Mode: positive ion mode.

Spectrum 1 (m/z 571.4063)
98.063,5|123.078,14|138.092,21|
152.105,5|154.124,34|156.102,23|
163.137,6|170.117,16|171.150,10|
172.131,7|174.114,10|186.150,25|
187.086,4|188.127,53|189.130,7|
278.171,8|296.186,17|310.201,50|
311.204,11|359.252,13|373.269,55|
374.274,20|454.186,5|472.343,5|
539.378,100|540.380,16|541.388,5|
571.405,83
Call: Tentatively CCC(C)C(C(CC(=O)N1CCCC1C(OC)C(C)C(=O)O)OC)N(C)C(=O)C(NC(=O)C(C)N(C)C)C(C)C or a related isomer (C29H54N4O7, [M+H]+). Observed at 2.8 min.
Assigned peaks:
  123.078 = C6H9N3+•
  138.092 = C8H12NO+
  154.124 = C9H16NO+
  156.102 = C8H14NO2+
  170.117 = C9H16NO2+
  171.150 = C9H19N2O+
  186.150 = C10H20NO2+
  187.086 = C11H11N2O+
  278.171 = C11H24N3O5+
  296.186 = C16H26NO4+
  310.201 = C17H28NO4+
  359.252 = C18H35N2O5+
  373.269 = C19H37N2O5+
  539.378 = C28H51N4O6+ loss of CH4O
  571.405 = C29H55N4O7+ (precursor)

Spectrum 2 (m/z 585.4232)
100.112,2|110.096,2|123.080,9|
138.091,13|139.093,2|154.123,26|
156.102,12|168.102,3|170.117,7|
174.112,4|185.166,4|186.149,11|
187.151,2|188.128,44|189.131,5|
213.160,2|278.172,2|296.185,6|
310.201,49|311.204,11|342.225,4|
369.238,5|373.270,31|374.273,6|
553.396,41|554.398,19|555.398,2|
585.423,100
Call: Tentatively CCC(C)C(C(CC(=O)N1CCCC1C(OC)C(C)C(=O)O)OC)N(C)C(=O)C(NC(=O)C(NC)C(C)C)C(C)C or a related isomer (C30H56N4O7, [M+H]+). Observed at 2.8 min.
Candidates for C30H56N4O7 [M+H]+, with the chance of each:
  CCC(C)C(C(CC(=O)N1CCCC1C(OC)C(C)C(=O)O)OC)N(C)C(=O)C(NC(=O)C(NC)C(C)C)C(C)C, p=41%
  CCC(C)C(C(CC(=O)N1CCCC1C(OC)C(C)C(=O)O)OC)N(C)C(=O)C(NC(=O)C(C)(C)N(C)C)C(C)C, p=5%
  not listed, p=54%
Assigned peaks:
  100.112 = C6H14N+
  110.096 = C7H12N+
  123.080 = C8H11O+
  138.091 = C8H12NO+
  154.123 = C9H16NO+
  156.102 = C8H14NO2+
  168.102 = C9H14NO2+
  170.117 = C9H16NO2+
  174.112 = C8H16NO3+
  185.166 = C10H21N2O+
  186.149 = C10H20NO2+
  188.128 = C9H18NO3+
  213.160 = C11H21N2O2+
  296.185 = C16H26NO4+
  310.201 = C17H28NO4+
  369.238 = C19H33N2O5+
  373.270 = C19H37N2O5+
  553.396 = C29H53N4O6+ loss of CH4O
  585.423 = C30H57N4O7+ (precursor)

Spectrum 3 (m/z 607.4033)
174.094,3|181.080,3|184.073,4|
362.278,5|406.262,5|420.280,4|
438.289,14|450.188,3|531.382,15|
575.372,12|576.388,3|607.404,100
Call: Ion formula C30H56N4NaO7+; adduct and structure open. Another ion of the same compound would help confirm this. Observed at 2.8 min.

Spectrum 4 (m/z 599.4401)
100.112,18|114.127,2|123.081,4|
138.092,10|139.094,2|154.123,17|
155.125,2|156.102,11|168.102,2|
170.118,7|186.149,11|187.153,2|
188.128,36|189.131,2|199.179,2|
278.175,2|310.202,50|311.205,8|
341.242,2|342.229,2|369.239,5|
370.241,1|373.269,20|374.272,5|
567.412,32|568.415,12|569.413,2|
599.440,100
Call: Likely CCC(C)C(C(CC(=O)N1CCCC1C(OC)C(C)C(=O)O)OC)N(C)C(=O)C(NC(=O)C(C(C)C)N(C)C)C(C)C or a close isomer (C31H58N4O7, [M+H]+). Observed at 2.9 min.
Candidates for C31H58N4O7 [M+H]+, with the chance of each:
  CCC(C)C(C(CC(=O)N1CCCC1C(OC)C(C)C(=O)O)OC)N(C)C(=O)C(NC(=O)C(C(C)C)N(C)C)C(C)C, p=71%
  CCC(C)C(C(CC(=O)N1CCCC1C(C)(COC)C(=O)O)OC)N(C)C(=O)C(NC(=O)C(C(C)C)N(C)C)C(C)C, p=7%
  not listed, p=22%
Assigned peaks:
  100.112 = C6H14N+
  114.127 = C7H16N+
  123.081 = C8H11O+
  138.092 = C8H12NO+
  154.123 = C9H16NO+
  156.102 = C8H14NO2+
  170.118 = C9H16NO2+
  186.149 = C10H20NO2+
  188.128 = C9H18NO3+
  199.179 = C11H23N2O+
  278.175 = C16H24NO3+
  310.202 = C17H28NO4+
  342.229 = C18H32NO5+
  369.239 = C19H33N2O5+
  373.269 = C19H37N2O5+
  567.412 = C30H55N4O6+ loss of CH4O
  599.440 = C31H59N4O7+ (precursor)

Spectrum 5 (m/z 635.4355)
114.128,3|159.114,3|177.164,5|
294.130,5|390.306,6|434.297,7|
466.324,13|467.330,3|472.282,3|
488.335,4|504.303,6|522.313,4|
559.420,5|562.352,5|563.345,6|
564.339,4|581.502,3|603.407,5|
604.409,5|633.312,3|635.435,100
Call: Tentatively CCC(C)C(C(=O)NC(C(=O)N(C)C(C(C)CC)C(CC(=O)N1CCCC1C(OC)C(C)C(=O)O)OC)C(C)C)N(C)C or a related isomer (C32H60N4O7, [M+Na]+). Likely class: Peptidomimetics. Another ion of the same compound would help confirm this. Observed at 2.9 min.
Assigned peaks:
  114.128 = C7H16N+
  177.164 = C13H21+
  390.306 = C21H41N3NaO2+
  434.297 = C22H41N3NaO4+
  466.324 = C23H45N3NaO5+
  504.303 = C25H43N3NaO6+
  522.313 = C25H45N3NaO7+
  563.345 = C27H48N4NaO7+ loss of C5H12
  603.407 = C31H56N4NaO6+ loss of CH4O
  635.435 = C32H60N4NaO7+ (precursor)

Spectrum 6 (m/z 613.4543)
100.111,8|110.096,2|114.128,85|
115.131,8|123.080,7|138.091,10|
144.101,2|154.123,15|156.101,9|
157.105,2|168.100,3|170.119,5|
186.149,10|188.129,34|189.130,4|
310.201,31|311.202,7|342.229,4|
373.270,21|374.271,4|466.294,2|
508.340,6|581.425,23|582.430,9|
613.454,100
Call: Tentatively CCC(C)C(C(=O)NC(C(=O)N(C)C(C(C)CC)C(CC(=O)N1CCCC1C(OC)C(C)C(=O)O)OC)C(C)C)N(C)C or a related isomer (C32H60N4O7, [M+H]+). Likely class: Peptidomimetics. Observed at 2.9 min.
Candidates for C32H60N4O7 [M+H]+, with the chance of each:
  CCC(C)C(C(=O)NC(C(=O)N(C)C(C(C)CC)C(CC(=O)N1CCCC1C(OC)C(C)C(=O)O)OC)C(C)C)N(C)C, p=31%
  not listed, p=69%
Assigned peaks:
  100.111 = C6H14N+
  114.128 = C7H16N+
  123.080 = C8H11O+
  138.091 = C8H12NO+
  154.123 = C9H16NO+
  186.149 = C10H20NO2+
  188.129 = C9H18NO3+
  310.201 = C17H28NO4+
  342.229 = C18H32NO5+
  373.270 = C19H37N2O5+
  581.425 = C31H57N4O6+ loss of CH4O
  613.454 = C32H61N4O7+ (precursor)

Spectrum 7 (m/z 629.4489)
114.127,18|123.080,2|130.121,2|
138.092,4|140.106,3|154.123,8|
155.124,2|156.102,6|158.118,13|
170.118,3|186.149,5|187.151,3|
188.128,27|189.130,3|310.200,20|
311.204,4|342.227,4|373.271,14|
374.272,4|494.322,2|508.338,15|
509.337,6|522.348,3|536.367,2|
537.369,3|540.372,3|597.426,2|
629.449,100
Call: By mass alone: 170.118 C9H16NO2+, 158.118 C8H16NO2+, 138.092 C8H12NO+, 114.127 C7H16N+. Observed at 2.9 min.

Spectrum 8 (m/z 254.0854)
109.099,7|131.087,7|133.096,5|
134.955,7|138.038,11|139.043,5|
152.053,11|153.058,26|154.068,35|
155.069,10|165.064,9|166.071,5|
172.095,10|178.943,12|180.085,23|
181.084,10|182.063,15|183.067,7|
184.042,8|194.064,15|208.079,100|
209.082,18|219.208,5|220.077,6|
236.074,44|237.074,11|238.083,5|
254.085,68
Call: C12H16NO3S+; most likely C12H15NO3S as [M+H]+. No structure assigned. Observed at 2.9 min.
Assigned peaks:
  138.038 = C7H8NS+
  152.053 = C8H10NS+
  154.068 = C8H12NS+
  180.085 = C10H14NS+ loss of C2H2O3
  182.063 = C9H12NOS+ loss of C3H4O2
  184.042 = C8H10NO2S+ loss of C4H6O
  194.064 = C10H12NOS+ loss of C2H4O2
  208.079 = C11H14NOS+ loss of CH2O2
  236.074 = C12H14NO2S+ loss of H2O
  254.085 = C12H16NO3S+ (precursor)

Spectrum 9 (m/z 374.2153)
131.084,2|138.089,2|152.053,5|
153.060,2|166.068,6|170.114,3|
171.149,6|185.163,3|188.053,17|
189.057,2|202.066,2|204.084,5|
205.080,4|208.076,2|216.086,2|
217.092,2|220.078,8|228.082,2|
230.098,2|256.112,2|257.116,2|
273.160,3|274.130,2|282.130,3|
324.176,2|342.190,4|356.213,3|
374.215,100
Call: Losses from the precursor: CH4O to 342.190. Observed at 3.0 min.

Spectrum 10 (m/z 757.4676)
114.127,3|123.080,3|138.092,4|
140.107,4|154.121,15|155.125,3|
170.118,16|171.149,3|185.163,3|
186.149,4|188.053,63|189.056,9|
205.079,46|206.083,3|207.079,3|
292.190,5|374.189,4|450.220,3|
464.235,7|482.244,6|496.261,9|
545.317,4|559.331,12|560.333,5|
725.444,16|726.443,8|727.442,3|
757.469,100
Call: Tentatively CCC(C)C(C(CC(=O)N1CCCC1C(OC)C(C)C(=O)NC(Cc1ccccc1)c1nccs1)OC)N(C)C(=O)C(NC(=O)C(N)C(C)C)C(C)C or a related isomer (C40H64N6O6S, [M+H]+). Observed at 3.0 min.
Candidates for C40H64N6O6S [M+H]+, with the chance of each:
  CCC(C)C(C(CC(=O)N1CCCC1C(OC)C(C)C(=O)NC(Cc1ccccc1)c1nccs1)OC)N(C)C(=O)C(NC(=O)C(C)(C)NC)C(C)C, p=18%
  CCC(C)C(C(CC(=O)N1CCCC1C(OC)C(C)C(=O)NC(Cc1ccccc1)c1nccs1)OC)N(C)C(=O)C(NC(=O)C(C)(C)CN)C(C)C, p=7%
  CCC(C)C(C(CC(=O)N1CCCC1C(OC)C(C)C(=O)NC(Cc1ccccc1)c1nccs1)OC)N(C)C(=O)C(NC(=O)C(N)C(C)C)C(C)C, p=4%
  not listed, p=71%
Assigned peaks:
  114.127 = C7H16N+
  123.080 = C8H11O+
  138.092 = C8H12NO+
  140.107 = C8H14NO+
  170.118 = C9H16NO2+
  171.149 = C9H19N2O+
  186.149 = C10H20NO2+
  188.053 = C11H10NS+
  205.079 = C11H13N2S+
  292.190 = C17H26NO3+
  545.317 = C29H45N4O4S+
  559.331 = C30H47N4O4S+
  725.444 = C39H61N6O5S+ loss of CH4O
  757.469 = C40H65N6O6S+ (precursor)

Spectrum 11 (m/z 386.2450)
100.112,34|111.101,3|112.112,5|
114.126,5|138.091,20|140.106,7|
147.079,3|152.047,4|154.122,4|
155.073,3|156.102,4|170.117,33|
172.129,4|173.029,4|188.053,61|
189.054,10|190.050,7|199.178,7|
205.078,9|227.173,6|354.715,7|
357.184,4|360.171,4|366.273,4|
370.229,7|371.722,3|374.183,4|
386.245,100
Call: By mass alone: 112.112 C7H14N+, 100.112 C6H14N+. Observed at 3.0 min.

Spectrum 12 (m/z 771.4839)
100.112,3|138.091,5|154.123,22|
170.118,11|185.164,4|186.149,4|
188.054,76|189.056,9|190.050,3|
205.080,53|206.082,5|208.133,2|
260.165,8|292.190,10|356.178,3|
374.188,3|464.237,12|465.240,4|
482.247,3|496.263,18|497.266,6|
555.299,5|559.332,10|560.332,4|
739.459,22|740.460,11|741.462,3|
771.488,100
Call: C41H67N6O6S+; most likely C41H66N6O6S as [M+H]+. No structure assigned. Observed at 3.0 min.
Candidates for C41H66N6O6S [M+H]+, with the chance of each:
  CCC(C)C(C(CC(=O)N1CCCC1C(OC)C(C)C(=O)NC(Cc1ccccc1)c1nccs1)OC)N(C)C(=O)C(NC(=O)C(NC)C(C)C)C(C)C, p=30%
  CCC(C)C(C(CC(=O)N1CCCC1C(OC)C(C)C(=O)NC(Cc1ccccc1)c1nccs1)OC)N(C)C(=O)C(NC(=O)C(C)(C)CNC)C(C)C, p=4%
  not listed, p=66%
Assigned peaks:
  138.091 = C8H12NO+
  154.123 = C9H16NO+
  170.118 = C9H16NO2+
  185.164 = C10H21N2O+
  186.149 = C10H20NO2+
  188.054 = C11H10NS+
  190.050 = C10H8NO3+
  205.080 = C11H13N2S+
  260.165 = C16H22NO2+
  292.190 = C17H26NO3+
  356.178 = C20H26N3OS+
  464.237 = C27H34N3O2S+
  482.247 = C27H36N3O3S+
  496.263 = C28H38N3O3S+
  559.332 = C30H47N4O4S+
  739.459 = C40H63N6O5S+ loss of CH4O
  771.488 = C41H67N6O6S+ (precursor)

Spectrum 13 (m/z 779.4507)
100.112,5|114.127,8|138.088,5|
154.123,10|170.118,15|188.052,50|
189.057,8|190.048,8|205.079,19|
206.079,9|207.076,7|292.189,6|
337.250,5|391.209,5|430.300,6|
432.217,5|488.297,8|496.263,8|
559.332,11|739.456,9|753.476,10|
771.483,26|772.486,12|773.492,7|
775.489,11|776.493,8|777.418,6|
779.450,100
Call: Tentatively CCC(C)C(C(CC(=O)N1CCCC1C(OC)C(C)C(=O)NC(Cc1ccccc1)c1nccs1)OC)N(C)C(=O)C(NC(=O)C(N)C(C)C)C(C)C or a related isomer (C40H64N6O6S, [M+Na]+). Another ion of the same compound would help confirm this. Observed at 3.0 min.
Assigned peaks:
  100.112 = C6H14N+
  114.127 = C7H16N+
  138.088 = C6H13NNaO+
  154.123 = C9H16NO+
  170.118 = C9H16NO2+
  190.048 = C8H9NNaO3+
  206.079 = C9H13NNaO3+
  207.076 = C10H11N2O3+
  779.450 = C40H64N6NaO6S+ (precursor)

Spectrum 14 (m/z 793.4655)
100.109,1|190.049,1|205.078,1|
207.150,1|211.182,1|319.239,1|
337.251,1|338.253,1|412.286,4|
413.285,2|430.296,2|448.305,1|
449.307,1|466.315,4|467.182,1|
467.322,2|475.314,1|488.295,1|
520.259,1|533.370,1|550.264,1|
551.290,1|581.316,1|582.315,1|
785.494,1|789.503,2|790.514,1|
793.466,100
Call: C41H66N6NaO6S+; most likely C41H66N6O6S as [M+Na]+. No structure assigned. Another ion of the same compound would help confirm this. Observed at 3.0 min.
Assigned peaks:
  190.049 = C10H8NO3+
  205.078 = C9H14N2NaS+
  207.150 = C12H19N2O+
  211.182 = C12H23N2O+
  467.182 = C21H28N6NaO3S+
  793.466 = C41H66N6NaO6S+ (precursor)

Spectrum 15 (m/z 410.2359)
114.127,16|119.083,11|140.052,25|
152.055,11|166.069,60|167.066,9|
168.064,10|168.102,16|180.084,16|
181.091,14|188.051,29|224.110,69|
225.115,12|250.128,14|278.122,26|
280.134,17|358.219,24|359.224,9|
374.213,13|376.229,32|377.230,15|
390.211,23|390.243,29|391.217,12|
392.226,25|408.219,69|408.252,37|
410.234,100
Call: Losses from the precursor: H2O to 392.226, 2 H2O to 374.213. Candidate ion formulas, none certain: C22H36NO4S+, score 0.70. Assuming C22H36NO4S+: peaks explained: 392.226 C22H34NO3S+, 374.213 C22H32NO2S+, 280.134 C15H22NO2S+, 278.122 C15H20NO2S+, 224.110 C12H18NOS+, 180.084 C10H14NS+, 168.102 C9H14NO2+, 166.069 C9H12NS+, 114.127 C7H16N+. Observed at 3.0 min.

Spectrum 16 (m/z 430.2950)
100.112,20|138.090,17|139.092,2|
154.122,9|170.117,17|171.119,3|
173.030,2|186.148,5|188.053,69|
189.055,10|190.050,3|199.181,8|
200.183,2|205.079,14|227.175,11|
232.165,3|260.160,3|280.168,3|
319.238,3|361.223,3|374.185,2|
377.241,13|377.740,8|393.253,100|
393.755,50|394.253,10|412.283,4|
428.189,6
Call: Ion formula probably C26H40NO4+. This scan alone may not settle the call. Some main peaks are unassigned, so the spectrum may be mixed. Observed at 3.1 min.

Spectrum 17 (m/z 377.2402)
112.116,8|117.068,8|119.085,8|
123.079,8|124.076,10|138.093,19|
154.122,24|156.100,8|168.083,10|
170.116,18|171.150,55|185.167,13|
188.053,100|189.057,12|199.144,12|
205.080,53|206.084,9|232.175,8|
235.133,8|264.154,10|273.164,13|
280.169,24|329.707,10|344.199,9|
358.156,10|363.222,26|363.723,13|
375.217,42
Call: By mass alone: 171.150 C9H19N2O+, 119.085 C9H11+. Observed at 3.1 min.

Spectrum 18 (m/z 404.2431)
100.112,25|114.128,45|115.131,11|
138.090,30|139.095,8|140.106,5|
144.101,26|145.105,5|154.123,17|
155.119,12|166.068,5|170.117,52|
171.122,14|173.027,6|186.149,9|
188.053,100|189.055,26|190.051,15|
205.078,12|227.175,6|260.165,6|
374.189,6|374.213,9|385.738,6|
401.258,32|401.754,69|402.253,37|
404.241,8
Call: By mass alone: 155.119 C8H15N2O+, 114.128 C7H16N+, 100.112 C6H14N+. Observed at 3.1 min.

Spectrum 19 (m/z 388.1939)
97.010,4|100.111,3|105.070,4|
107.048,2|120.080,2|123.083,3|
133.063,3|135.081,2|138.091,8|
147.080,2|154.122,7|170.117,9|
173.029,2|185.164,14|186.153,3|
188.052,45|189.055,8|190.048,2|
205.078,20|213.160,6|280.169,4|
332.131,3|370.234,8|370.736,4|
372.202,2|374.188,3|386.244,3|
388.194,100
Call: By mass alone: 120.080 C8H10N+, 105.070 C8H9+. Observed at 3.1 min.

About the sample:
Sample origin: Cyanobacteria
Acquired on: maXis
Title: Cyanobacteria Plate 32 33 34
